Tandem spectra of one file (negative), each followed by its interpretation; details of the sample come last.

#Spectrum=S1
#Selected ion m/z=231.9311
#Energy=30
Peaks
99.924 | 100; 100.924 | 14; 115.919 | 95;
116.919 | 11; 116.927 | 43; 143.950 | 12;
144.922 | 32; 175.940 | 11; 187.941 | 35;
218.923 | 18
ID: Reads as inorganic or metal-containing ion. Observed at 2766 s.

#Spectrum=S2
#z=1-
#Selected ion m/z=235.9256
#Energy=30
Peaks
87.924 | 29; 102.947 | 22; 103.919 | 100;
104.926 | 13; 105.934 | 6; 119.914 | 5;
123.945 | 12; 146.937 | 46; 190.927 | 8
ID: Reads as inorganic or metal-containing ion. Observed at 2770 s.

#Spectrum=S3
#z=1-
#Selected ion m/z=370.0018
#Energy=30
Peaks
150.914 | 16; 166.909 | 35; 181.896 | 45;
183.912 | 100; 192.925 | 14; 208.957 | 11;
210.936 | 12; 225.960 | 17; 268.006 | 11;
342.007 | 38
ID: Reads as inorganic or metal-containing ion. Observed at 2772 s.

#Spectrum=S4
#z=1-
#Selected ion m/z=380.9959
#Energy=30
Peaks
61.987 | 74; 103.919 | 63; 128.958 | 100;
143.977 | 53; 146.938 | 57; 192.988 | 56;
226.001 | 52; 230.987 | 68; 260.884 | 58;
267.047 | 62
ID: Reads as inorganic or metal-containing ion. Observed at 2772 s.

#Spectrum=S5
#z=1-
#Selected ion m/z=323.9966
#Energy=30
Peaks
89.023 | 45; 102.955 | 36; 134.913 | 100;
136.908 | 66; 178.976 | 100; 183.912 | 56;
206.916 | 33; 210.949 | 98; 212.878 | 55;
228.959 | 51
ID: Reads as inorganic or metal-containing ion. Observed at 2774 s.

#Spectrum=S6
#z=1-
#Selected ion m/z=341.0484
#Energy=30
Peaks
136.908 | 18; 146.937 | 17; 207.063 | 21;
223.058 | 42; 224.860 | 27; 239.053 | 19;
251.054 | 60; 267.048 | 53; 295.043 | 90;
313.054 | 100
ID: Precursor loses CO to 313.054, CH2O2 to 295.043, C2H2O3 to 267.048. Observed at 2783 s.

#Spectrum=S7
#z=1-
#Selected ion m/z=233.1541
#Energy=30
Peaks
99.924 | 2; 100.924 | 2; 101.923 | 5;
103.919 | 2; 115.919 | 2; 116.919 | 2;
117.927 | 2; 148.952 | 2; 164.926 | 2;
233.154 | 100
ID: Reads as inorganic or metal-containing ion. A better scan would help confirm this. Observed at 2787 s.

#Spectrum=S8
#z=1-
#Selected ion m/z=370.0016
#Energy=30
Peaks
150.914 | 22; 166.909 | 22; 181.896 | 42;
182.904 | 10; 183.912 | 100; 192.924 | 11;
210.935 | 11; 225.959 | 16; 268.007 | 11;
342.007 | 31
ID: Reads as inorganic or metal-containing ion. Observed at 2789 s.

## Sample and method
Source given for the study: Reticulitermes speratus
Mass spectrometer: Q Exactive
Run details: organism: Reticulitermes speratus; isolate: WMC_MT548; tissue: Worker midgut content
